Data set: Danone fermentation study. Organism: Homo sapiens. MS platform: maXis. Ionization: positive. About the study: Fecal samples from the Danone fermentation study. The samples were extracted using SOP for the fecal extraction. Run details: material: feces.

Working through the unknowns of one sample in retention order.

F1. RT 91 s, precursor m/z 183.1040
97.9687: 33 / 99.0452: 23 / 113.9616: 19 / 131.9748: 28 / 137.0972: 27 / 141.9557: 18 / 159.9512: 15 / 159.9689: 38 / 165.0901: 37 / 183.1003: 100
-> Likely inorganic or metal-containing ion. A better scan would help confirm this. (p = 0.76)

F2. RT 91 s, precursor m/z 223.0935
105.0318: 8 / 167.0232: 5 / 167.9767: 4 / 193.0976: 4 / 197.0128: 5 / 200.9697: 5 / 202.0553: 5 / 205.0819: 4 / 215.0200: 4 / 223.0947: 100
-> Best ion formula, uncertain: C10H16NaO4+. A better scan would help confirm this.

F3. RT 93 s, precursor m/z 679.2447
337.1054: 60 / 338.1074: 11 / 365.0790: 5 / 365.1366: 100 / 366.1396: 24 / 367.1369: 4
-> C35H35N8O5S+; most likely C35H34N8O5S as [M+H]+. No structure assigned. A better scan would help confirm this. (p = 0.72).
Structure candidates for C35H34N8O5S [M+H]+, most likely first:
- [C-]#[N+]C(=Cc1cc2c(s1)-c1ccc(N(C)CCOC(=O)NCc3ccc(COc4nc(N)nc5nc[nH]c45)cc3)cc1C2(C)C)C(=O)OC (22%)
- COC(=O)C(C#N)=Cc1cc2c(s1)-c1ccc(N(C)CCOC(=O)NCc3ccc(COc4nc(N)nc5nc[nH]c45)cc3)cc1C2(C)C (8%)
- something else (70%)
Fragment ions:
- 367.1369: C22H23O3S+

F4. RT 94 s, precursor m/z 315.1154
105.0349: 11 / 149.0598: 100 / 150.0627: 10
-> Candidate ion formulas, none certain: C11H20N2NaO7+, score 0.11. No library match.

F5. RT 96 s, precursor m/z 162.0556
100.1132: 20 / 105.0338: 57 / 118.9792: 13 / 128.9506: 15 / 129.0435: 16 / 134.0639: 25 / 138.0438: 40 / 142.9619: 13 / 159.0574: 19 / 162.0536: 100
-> Composition C9H8NO2+; not identified further. A better scan would help confirm this.

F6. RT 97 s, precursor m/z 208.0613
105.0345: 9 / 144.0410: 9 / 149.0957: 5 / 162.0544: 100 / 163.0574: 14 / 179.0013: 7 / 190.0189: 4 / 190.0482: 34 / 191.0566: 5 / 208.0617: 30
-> C10H10NO4+; most likely C10H9NO4 as [M+H]+. No structure assigned. A better scan would help confirm this. (p = 0.87).
Fragment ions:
- 162.0544: C9H8NO2+ (CH2O2 lost)
- 208.0617: C10H10NO4+ (precursor)

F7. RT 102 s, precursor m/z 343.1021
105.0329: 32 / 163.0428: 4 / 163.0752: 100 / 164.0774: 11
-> Best ion formula, uncertain: C15H19O9+. This spectrum alone may not be enough to confirm it. (p = 0.53).
Structure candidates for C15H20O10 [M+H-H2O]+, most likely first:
- COc1cc(C(=O)OCC2OC(O)C(O)C(O)C2O)cc(OC)c1O (21%)
- something else (79%)
Fragment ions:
- 105.0329: C7H5O+
- 163.0752: C10H11O2+ (C5H8O7 lost)

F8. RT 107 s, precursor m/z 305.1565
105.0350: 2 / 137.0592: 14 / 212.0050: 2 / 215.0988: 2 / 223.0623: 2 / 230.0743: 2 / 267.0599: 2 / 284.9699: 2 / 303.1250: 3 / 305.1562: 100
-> Composition C12H26NaO7+; not identified further. Another ion of the same compound would help confirm this.

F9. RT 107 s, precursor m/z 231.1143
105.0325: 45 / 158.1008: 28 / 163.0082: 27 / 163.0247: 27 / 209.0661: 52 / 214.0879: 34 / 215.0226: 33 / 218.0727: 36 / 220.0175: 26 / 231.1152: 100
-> Mass differences fit NH3 to 214.0879. No confident formula. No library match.

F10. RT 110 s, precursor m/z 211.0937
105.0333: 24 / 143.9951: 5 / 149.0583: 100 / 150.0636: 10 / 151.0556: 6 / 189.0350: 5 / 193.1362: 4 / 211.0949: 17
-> Best ion formula, uncertain: C9H16NaO4+. A better scan would help confirm this.

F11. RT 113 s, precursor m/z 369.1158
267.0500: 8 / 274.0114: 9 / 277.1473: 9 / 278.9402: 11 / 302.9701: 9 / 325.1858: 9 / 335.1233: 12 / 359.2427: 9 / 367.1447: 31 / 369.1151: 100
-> Best ion formula, uncertain: C15H22NaO9+. Another ion of the same compound would help confirm this.

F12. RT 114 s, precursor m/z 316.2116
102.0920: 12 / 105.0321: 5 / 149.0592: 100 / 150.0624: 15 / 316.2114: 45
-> C16H30NO5+; most likely C16H29NO5 as [M+H]+. No structure assigned. A better scan would help confirm this. (p = 0.81).
Structure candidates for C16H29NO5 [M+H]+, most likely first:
- COC(=O)CCC(=O)OCCN1C(C)(C)CC(O)CC1(C)C (15%)
- COC(=O)CCC(=O)OC1CC(C)(C)N(CCO)C(C)(C)C1 (in silico) (4%)
- something else (81%)
Fragment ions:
- 102.0920: C5H12NO+
- 149.0592: C9H9O2+ (C7H21NO3 lost)
- 316.2114: C16H30NO5+ (precursor)

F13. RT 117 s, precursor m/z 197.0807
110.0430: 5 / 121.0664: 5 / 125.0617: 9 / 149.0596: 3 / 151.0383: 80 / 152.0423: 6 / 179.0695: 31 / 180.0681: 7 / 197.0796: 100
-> C10H13O4+; most likely C10H12O4 as [M+H]+. No structure assigned. A better scan would help confirm this. (p = 0.93).
Structure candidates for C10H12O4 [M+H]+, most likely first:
- beta-Hydroxypropiovanillone, COc1cc(C(=O)CCO)ccc1O (11%)
- something else (89%)
Fragment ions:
- 149.0596: C9H9O2+ (CH4O2 lost)
- 151.0383: C8H7O3+ (C2H6O lost)
- 179.0695: C10H11O3+ (H2O lost)
- 197.0796: C10H13O4+ (precursor)

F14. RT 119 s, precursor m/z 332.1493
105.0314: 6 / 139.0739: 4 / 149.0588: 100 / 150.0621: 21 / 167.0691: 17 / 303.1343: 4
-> Best ion formula, uncertain: C18H22NO5+. Another ion of the same compound would help confirm this. (p = 0.61).
Fragment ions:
- 149.0588: C9H9O2+ (C9H13NO3 lost)
- 167.0691: C9H11O3+ (C9H11NO2 lost)

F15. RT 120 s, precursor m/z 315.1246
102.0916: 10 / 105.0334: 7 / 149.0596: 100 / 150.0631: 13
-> Likely Diethylene glycol dibenzoate, O=C(OCCOCCOC(=O)c1ccccc1)c1ccccc1 (C18H18O5, [M+H]+). A better scan would help confirm this. (p = 0.75).
Structure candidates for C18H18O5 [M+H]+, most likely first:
- Diethylene glycol dibenzoate, O=C(OCCOCCOC(=O)c1ccccc1)c1ccccc1 (75%)
- something else (25%)
Fragment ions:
- 105.0334: C7H5O+ benzoyl
- 149.0596: C9H9O2+ (*CCOC(=O)c1ccccc1)

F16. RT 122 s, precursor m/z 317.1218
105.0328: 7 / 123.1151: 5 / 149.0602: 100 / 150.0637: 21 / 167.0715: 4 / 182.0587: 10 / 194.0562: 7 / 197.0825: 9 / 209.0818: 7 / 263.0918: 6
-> C14H21O8+; most likely C14H20O8 as [M+H]+. No structure assigned. A better scan would help confirm this. (p = 0.80).
Fragment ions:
- 105.0328: C7H5O+
- 149.0602: C9H9O2+ (C5H12O6 lost)
- 263.0918: C14H15O5+ (3 H2O lost)

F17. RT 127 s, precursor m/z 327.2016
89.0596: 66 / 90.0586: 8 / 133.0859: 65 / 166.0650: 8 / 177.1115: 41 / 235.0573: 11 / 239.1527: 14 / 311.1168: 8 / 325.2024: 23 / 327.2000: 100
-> Tentatively heptaethylene glycol, OCCOCCOCCOCCOCCOCCOCCO (C14H30O8, [M+H]+). Likely class: Organooxygen compounds. (p = 0.58).
Structure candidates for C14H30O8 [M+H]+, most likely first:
- heptaethylene glycol, OCCOCCOCCOCCOCCOCCOCCO (58%)
- CCOC(O)COCCOCCOCCOCCOCCO (3%)
- something else (39%)
Fragment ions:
- 89.0596: C4H9O2+
- 133.0859: C6H13O3+ (C8H18O5 lost)
- 177.1115: C8H17O4+ (C6H14O4 lost)
- 327.2000: C14H31O8+ (precursor)

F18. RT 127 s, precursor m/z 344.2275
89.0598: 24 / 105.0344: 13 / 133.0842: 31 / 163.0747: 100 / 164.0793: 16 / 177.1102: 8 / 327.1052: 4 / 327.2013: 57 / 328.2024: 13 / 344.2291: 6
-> Tentatively heptaethylene glycol, OCCOCCOCCOCCOCCOCCOCCO (C14H30O8, [M+NH4]+). A better scan would help confirm this. (p = 0.52).
Structure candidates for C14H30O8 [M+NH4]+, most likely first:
- heptaethylene glycol, OCCOCCOCCOCCOCCOCCOCCO (52%)
- something else (48%)
Fragment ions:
- 89.0598: C4H9O2+
- 163.0747: C10H11O2+ (C4H23NO6 lost)
- 327.2013: C14H31O8+ (NH3 lost)
- 344.2291: C14H34NO8+ (precursor)

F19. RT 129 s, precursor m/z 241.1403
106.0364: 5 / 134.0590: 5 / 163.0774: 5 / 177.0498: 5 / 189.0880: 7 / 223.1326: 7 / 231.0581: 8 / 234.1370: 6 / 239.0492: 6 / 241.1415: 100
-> Best ion formula, uncertain: C11H22NaO4+. A better scan would help confirm this.

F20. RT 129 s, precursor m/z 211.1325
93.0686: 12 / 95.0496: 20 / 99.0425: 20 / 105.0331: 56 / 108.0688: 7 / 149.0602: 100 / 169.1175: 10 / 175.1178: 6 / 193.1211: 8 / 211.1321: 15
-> C12H19O3+; most likely C12H18O3 as [M+H]+. No structure assigned. A better scan would help confirm this. (p = 0.92).
Fragment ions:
- 95.0496: C6H7O+ (C6H12O2 lost)
- 105.0331: C7H5O+ (C5H14O2 lost)
- 149.0602: C9H9O2+ (C3H10O lost)
- 193.1211: C12H17O2+ (H2O lost)
- 211.1321: C12H19O3+ (precursor)

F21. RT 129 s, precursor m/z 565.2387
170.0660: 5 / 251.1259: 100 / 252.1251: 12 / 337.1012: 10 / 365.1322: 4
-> Best ion formula, uncertain: C30H38NaO9+. A better scan would help confirm this. (p = 0.72).
Structure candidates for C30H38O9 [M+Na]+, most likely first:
- 7-Deacetoxy-7-Oxokhivorin, CC(=O)OC1CC(OC(C)=O)C2(C)C(CC(=O)C3(C)C2CCC2(C)C(c4ccoc4)OC(=O)C4OC423)C1(C)C (14%)
- something else (86%)
Fragment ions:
- 251.1259: C12H20NaO4+

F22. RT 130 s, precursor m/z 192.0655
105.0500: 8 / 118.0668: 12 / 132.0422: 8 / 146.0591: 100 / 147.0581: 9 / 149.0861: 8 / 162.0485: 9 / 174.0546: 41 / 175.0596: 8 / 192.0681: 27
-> Tentatively (2-oxo-2,3-dihydro-1H-indol-3-yl)acetic acid, O=C(O)CC1C(O)=Nc2ccccc21 (C10H9NO3, [M+H]+). A better scan would help confirm this. (p = 0.57).
Structure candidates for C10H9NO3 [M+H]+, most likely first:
- (2-oxo-2,3-dihydro-1H-indol-3-yl)acetic acid, O=C(O)CC1C(O)=Nc2ccccc21 (57%)
- 5-hydroxyindole-3-acetic acid, O=C(O)Cc1c[nH]c2ccc(O)cc12 (4%)
- something else (39%)
Fragment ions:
- 146.0591: C9H8NO+ (CH2O2 lost)
- 174.0546: C10H8NO2+ (H2O lost)

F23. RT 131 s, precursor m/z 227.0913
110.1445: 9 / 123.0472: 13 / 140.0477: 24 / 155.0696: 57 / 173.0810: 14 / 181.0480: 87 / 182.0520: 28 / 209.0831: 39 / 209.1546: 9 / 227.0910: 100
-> C11H15O5+; most likely C11H14O5 as [M+H]+. No structure assigned.

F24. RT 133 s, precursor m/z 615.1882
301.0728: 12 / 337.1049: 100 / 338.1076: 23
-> No confident formula. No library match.

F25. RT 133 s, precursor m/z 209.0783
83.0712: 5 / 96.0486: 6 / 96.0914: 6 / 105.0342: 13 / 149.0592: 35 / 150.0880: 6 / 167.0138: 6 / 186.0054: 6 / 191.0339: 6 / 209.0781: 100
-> Best ion formula, uncertain: C9H14NaO4+. A better scan would help confirm this.

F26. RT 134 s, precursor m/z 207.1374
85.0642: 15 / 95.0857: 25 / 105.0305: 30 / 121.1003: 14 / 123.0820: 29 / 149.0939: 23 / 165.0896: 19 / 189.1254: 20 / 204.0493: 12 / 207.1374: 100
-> Best ion formula, uncertain: C13H19O2+.

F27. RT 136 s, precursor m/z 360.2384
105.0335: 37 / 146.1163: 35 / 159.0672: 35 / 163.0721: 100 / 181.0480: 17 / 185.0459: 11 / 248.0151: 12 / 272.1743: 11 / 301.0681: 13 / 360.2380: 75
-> Best ion formula, uncertain: C18H34NO6+. This spectrum alone may not be enough to confirm it.

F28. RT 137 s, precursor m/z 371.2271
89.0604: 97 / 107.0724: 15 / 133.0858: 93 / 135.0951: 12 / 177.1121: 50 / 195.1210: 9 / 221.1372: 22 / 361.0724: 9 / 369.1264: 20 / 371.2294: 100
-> Best ion formula, uncertain: C16H35O9+. (p = 0.87).
Fragment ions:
- 89.0604: C4H9O2+
- 133.0858: C6H13O3+
- 177.1121: C8H17O4+ (C8H18O5 lost)
- 221.1372: C10H21O5+ (C6H14O4 lost)
- 371.2294: C16H35O9+ (precursor)

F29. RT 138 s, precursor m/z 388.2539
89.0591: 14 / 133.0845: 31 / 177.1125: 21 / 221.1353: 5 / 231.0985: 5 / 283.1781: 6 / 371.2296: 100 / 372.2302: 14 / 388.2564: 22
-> Best ion formula, uncertain: C16H38NO9+. A better scan would help confirm this.

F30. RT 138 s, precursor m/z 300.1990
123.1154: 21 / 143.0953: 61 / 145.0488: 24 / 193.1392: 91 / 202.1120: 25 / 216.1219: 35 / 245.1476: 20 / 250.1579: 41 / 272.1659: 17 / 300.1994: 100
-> No confident formula. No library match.

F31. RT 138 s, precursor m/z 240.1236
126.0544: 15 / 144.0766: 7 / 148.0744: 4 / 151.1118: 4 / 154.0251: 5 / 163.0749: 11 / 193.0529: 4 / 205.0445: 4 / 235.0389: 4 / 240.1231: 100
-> Best ion formula, uncertain: C12H18NO4+. A better scan would help confirm this.

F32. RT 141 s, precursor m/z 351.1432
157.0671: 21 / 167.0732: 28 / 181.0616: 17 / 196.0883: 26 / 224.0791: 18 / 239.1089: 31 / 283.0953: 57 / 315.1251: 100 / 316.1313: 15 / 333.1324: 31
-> Mass differences fit H2O to 333.1324. No confident formula. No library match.

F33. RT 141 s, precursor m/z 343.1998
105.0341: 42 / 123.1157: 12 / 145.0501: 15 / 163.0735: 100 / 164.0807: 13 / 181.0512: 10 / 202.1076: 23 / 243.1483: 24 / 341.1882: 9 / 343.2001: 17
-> Best ion formula, uncertain: C20H27N2O3+. A better scan would help confirm this. Much of the strong signal is not assigned to this ion.

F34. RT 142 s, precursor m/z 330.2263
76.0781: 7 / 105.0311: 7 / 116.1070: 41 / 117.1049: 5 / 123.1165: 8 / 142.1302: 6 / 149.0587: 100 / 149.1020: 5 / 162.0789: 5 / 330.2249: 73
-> Best ion formula, uncertain: C17H32NO5+. A better scan would help confirm this. (p = 0.81).
Fragment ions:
- 116.1070: C6H14NO+
- 123.1165: C9H15+
- 149.0587: C9H9O2+ (C8H23NO3 lost)
- 330.2249: C17H32NO5+ (precursor)
